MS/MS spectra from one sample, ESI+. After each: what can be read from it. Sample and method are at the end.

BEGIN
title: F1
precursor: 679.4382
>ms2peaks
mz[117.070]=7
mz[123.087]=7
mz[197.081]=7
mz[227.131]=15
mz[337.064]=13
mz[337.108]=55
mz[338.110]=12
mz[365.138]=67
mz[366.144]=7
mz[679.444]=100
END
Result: By mass alone: 117.070 C9H9+. Observed at 7.8 min.

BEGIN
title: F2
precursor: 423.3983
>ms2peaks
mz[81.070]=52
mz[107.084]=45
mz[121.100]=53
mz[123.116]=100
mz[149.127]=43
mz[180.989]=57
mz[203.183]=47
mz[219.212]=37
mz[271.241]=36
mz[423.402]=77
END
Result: By mass alone: 81.070 C6H9+. Observed at 8.9 min.

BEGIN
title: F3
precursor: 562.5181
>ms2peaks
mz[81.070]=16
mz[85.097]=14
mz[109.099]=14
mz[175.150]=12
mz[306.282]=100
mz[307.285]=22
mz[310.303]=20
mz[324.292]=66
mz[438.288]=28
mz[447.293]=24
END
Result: Tentative composition C36H68NO3+. This scan alone may not settle the call. Observed at 8.8 min.

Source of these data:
Species: Homo sapiens
Acquired on: maXis
Preparation in this study: Stool extracted with ethanol/methanol, injected in 50% MeOH, C18 reversed-phase UHPLC, Bruker maXis Impact, positive-mode LC-MS/MS.
Extract: ethanol extraction
Material: stool
Recent antibiotic use: <1 week
Project: CMI - UVA Fecal Metabolomics 10.11.2018
